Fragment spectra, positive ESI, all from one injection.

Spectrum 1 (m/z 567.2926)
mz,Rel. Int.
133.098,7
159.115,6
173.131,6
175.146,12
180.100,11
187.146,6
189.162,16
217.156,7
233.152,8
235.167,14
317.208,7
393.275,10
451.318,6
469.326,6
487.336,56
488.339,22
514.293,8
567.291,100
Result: Ion formula probably C28H48NaO8S+. This scan alone may not settle the call. Confidence 0.73. Observed at 5.3 min.
Peaks: 567.291: precursor | 487.336: C28H48NaO5+ | 469.326: C28H46NaO4+ | 451.318: C25H48NaO3S+ | 217.156: C13H22NaO+

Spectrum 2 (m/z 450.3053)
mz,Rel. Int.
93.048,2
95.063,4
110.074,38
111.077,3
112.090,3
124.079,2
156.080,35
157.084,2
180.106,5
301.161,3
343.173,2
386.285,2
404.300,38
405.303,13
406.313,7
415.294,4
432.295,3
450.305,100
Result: Neutral losses: CO2 to 406.313, CH2O2 to 404.300. Observed at 4.7 min.

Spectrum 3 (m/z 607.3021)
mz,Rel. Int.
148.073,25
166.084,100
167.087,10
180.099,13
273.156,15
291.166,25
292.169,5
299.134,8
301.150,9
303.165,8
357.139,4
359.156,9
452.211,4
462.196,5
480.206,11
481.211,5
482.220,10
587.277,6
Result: Formula candidates: C34H43N2O8+ (100% of fragment height). Observed at 5.2 min.

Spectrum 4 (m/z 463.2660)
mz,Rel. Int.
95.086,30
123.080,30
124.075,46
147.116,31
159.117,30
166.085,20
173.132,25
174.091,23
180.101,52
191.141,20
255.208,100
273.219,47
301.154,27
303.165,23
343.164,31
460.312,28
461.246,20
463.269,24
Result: Ion formula probably C26H39O7+. This scan alone may not settle the call. Confidence 0.90. Observed at 5.4 min.
Peaks: 463.269: precursor | 273.219: C19H29O+ | 173.132: C13H17+ | 159.117: C12H15+ | 147.116: C11H15+ | 95.086: C7H11+

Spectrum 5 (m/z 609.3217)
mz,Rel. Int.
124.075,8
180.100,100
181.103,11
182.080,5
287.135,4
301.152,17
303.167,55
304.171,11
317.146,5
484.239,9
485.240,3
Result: Ion C33H45N4O7+, likely [M+H]+ of C33H44N4O7; structure open. Class: Tetrapyrroles and derivatives. Confidence 0.86. Observed at 4.9 min.
Peaks: 317.146: C12H21N4O6+ | 124.075: C7H10NO+
Candidates for C33H44N4O7 [M+H]+, with the chance of each: CCC1=C(C)C(Cc2[nH]c(Cc3[nH]c(CC4NC(=O)C(C)=C4CCO)c(C)c3CCC(=O)O)c(CCC(=O)O)c2C)NC1=O 0.30 | CC=C1C(=O)NC(Cc2[nH]c(Cc3[nH]c(=CC4NC(=O)C(C)C4CC)c(=CO)c3CCC(=O)O)c(CCC(=O)O)c2C)C1C 0.04 | CCC1C(=O)NC(Cc2[nH]c(Cc3[nH]c(C=C4NC(=O)C(C)C4CC)c(C)c3CCC(=O)O)c(CCC(=O)O)c2C)C1=CO 0.04 | none of these 0.62

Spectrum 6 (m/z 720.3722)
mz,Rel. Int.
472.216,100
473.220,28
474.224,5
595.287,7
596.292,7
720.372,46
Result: Formula candidates: C41H54NO10+ (100% of fragment height). Observed at 4.5 min.

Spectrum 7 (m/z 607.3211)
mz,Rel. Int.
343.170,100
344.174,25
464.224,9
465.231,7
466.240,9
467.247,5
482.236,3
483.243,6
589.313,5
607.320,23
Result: Ion C33H43N4O7+, likely [M+H]+ of C33H42N4O7; structure open. Class: Tetrapyrroles and derivatives. Confidence 0.85. Observed at 4.2 min.
Peaks: 607.320: precursor | 483.243: C28H35O7+ | 466.240: C31H32NO3+ | 464.224: C31H30NO3+ | 343.170: C24H23O2+

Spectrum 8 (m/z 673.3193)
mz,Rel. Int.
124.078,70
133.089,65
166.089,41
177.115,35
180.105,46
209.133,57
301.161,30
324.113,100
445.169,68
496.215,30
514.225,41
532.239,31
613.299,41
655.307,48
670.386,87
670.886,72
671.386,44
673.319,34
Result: Neutral losses: H2O to 655.307, C2H4O2 to 613.299. Observed at 4.7 min.

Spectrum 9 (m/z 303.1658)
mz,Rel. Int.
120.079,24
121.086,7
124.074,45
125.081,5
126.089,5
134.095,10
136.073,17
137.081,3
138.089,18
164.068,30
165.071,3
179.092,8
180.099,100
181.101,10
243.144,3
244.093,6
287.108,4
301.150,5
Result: Ion formula probably C12H23N4O5+. Possibly formed in the source. Confidence 0.61. Observed at 5.0 min.
Peaks: 244.093: C9H14N3O5+ | 180.099: C5H14N3O4+ | 179.092: C7H15O5+ | 164.068: C4H10N3O4+ | 138.089: C3H12N3O3+ | 125.081: C5H9N4+ | 121.086: C5H13O3+

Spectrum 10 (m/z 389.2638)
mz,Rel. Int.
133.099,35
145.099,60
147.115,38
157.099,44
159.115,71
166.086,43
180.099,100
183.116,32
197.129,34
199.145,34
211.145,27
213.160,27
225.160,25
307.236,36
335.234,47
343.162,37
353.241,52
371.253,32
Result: Ion formula probably C24H37O4+. This scan alone may not settle the call. Much of the strong signal is not assigned to this ion. Observed at 4.9 min.

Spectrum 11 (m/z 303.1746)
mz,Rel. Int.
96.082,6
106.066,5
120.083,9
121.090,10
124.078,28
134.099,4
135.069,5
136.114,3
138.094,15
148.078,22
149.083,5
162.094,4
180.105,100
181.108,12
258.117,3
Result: Fragments with one fitting formula: 96.082 C6H10N+. Formula candidates: C14H27N2O3S+ (81% of fragment height). Observed at 4.3 min.

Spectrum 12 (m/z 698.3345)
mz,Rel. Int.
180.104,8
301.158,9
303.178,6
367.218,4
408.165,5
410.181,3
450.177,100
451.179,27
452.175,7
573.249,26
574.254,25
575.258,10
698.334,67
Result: Formula candidates: C41H48NO9+ (100% of fragment height); C34H53NO12P+ (100% of fragment height). Observed at 4.5 min.

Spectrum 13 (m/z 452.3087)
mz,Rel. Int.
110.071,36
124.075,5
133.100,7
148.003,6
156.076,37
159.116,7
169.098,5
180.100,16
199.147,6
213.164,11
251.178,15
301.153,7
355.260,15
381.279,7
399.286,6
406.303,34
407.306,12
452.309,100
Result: Ion C24H42N3O5+, likely [M+H]+ of C24H41N3O5; structure open. This scan alone may not settle the call. Confidence 0.72. Observed at 4.9 min.
Peaks: 452.309: precursor | 406.303: C23H40N3O3+ | 399.286: C21H39N2O5+ | 355.260: C19H35N2O4+ | 251.178: C14H23N2O2+ | 213.164: C16H21+ | 199.147: C15H19+ | 169.098: C8H13N2O2+ | 159.116: C12H15+ | 156.076: C6H10N3O2+ | 133.100: C10H13+ | 124.075: C7H10NO+ | 110.071: C5H8N3+
Candidates for C24H41N3O5 [M+H]+, with the chance of each: O=C(O)CCCCCCCCCCCCCCCCC(=O)NC(Cc1cnc[nH]1)C(=O)O (in silico) 0.13 | none of these 0.87

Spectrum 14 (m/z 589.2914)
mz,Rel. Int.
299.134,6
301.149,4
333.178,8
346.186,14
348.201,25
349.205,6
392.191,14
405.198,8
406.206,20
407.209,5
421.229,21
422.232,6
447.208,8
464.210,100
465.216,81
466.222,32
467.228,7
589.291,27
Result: Formula candidates: C34H41N2O7+ (100% of fragment height). Observed at 5.1 min.

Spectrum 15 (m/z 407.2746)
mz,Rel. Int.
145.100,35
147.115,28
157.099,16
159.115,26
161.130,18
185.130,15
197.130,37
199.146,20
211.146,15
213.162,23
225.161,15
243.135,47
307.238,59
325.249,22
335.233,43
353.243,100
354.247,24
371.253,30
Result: Ion formula probably C24H39O5+. This scan alone may not settle the call. Much of the strong signal is not assigned to this ion. Observed at 4.9 min.

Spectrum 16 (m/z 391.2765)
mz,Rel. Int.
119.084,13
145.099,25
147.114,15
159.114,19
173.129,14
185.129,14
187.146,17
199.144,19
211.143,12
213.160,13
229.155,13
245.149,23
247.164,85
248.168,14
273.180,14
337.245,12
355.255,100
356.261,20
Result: Neutral losses: 2 H2O to 355.255, 3 H2O to 337.245. Observed at 5.1 min.

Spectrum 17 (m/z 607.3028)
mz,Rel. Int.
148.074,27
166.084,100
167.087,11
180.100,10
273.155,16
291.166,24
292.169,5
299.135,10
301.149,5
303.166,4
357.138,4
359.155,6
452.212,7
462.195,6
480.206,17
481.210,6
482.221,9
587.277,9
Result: Formula candidates: C34H43N2O8+ (97% of fragment height). Observed at 5.2 min.

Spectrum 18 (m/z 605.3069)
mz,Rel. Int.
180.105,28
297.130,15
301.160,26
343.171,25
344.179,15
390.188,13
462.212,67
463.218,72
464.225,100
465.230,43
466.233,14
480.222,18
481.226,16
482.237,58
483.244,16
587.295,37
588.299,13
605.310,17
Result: Neutral losses: H2O to 587.295. Formula candidates: C31H45N2O10+ (95% of fragment height); C27H51NaO11P+ (100% of fragment height). Observed at 4.7 min.

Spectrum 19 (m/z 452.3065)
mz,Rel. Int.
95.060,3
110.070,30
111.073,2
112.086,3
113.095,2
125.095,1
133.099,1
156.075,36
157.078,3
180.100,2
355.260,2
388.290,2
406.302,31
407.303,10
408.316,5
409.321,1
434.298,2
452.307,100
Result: Neutral losses: CO2 to 408.316, CH2O2 to 406.302. Observed at 4.9 min.

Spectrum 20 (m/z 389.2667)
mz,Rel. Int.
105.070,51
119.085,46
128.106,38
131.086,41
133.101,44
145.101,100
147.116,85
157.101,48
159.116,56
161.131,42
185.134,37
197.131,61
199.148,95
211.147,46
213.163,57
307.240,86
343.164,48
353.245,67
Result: Tentatively 3,12-Diketocholanic acid, CC(CCC(=O)O)C1CCC2C3CCC4CC(=O)CCC4(C)C3CC(=O)C12C (C24H36O4, [M+H]+). Class: Steroids and steroid derivatives. Confidence 0.64. Observed at 4.9 min.
Peaks: 353.245: C24H33O2+ | 307.240: C23H31+ | 213.163: C16H21+ | 211.147: C16H19+ | 199.148: C15H19+ | 197.131: C15H17+ | 185.134: C14H17+ | 161.131: C12H17+ | 159.116: C12H15+ | 157.101: C12H13+ | 147.116: C11H15+ | 145.101: C11H13+ | 133.101: C10H13+ | 131.086: C10H11+ | 119.085: C9H11+ | 105.070: C8H9+
Candidates for C24H36O4 [M+H]+, with the chance of each: 3,12-Diketocholanic acid, CC(CCC(=O)O)C1CCC2C3CCC4CC(=O)CCC4(C)C3CC(=O)C12C 0.64 | 7,12-Dioxo-5beta-cholan-24-oic acid, CC(CCC(=O)O)C1CCC2C3C(=O)CC4CCCCC4(C)C3CC(=O)C12C 0.03 | none of these 0.33

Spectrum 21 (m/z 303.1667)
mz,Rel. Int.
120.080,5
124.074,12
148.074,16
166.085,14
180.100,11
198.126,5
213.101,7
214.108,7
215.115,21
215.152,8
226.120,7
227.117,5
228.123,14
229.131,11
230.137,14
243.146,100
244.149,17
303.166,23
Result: Ion formula probably C17H23N2O3+. This scan alone may not settle the call. Much of the strong signal is not assigned to this ion. Observed at 5.3 min.

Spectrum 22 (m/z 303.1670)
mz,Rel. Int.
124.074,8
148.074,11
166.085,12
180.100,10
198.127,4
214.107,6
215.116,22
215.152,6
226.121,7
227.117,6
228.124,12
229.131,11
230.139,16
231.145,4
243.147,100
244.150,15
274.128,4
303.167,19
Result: Tentatively CCC1=C(C)C(=O)NC1=Cc1[nH]c(C)c(CCC(=O)O)c1C or a related isomer (C17H22N2O3, [M+H]+). Class: Tetrapyrroles and derivatives. Confidence 0.51. Observed at 5.3 min.
Peaks: 303.167: precursor | 243.147: C15H19N2O+ | 229.131: C14H17N2O+ | 227.117: C14H15N2O+ | 226.121: C15H16NO+ | 215.116: C13H15N2O+ | 198.127: C14H16N+ | 180.100: C10H14NO2+ | 166.085: C9H12NO2+ | 148.074: C9H10NO+ | 124.074: C7H10NO+
Candidates for C17H22N2O3 [M+H]+, with the chance of each: CCC1=C(C)C(=O)NC1=Cc1[nH]c(C)c(CCC(=O)O)c1C 0.29 | CCC1=C(CC)C(=Cc2[nH]cc(CCC(=O)O)c2C)NC1=O 0.05 | CCC1=C(C)C(=O)NC1=Cc1cc(C)c(CCCC(=O)O)[nH]1 0.04 | none of these 0.62

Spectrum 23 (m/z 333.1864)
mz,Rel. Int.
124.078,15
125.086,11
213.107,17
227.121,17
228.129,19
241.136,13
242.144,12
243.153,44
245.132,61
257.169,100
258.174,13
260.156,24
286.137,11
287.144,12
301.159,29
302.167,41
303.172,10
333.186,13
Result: Reads as calcium adduct ion (CaC17H29N2O2+). Confidence 0.59. Observed at 4.7 min.

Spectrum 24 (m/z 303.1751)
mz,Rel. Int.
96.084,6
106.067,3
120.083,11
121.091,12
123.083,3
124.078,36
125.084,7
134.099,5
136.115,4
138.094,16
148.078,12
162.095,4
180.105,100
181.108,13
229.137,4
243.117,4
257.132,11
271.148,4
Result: Neutral losses: C2H6O to 257.132. Fragments with one fitting formula: 124.078 C7H10NO+. Observed at 4.4 min.

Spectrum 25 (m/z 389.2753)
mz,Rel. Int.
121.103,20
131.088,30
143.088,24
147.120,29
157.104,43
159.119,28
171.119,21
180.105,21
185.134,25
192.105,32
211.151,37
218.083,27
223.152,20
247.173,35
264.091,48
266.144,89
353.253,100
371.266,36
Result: Neutral losses: H2O to 371.266, 2 H2O to 353.253. Fragments with one fitting formula: 121.103 C9H13+. Observed at 4.5 min.

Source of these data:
Organism: Homo sapiens
Acquired on: maXis
Preparation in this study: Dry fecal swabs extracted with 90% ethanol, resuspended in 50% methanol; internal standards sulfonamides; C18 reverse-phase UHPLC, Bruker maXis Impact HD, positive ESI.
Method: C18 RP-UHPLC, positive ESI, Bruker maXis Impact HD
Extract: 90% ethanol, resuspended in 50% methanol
Material: feces (swab extract)
Data set: feeding study
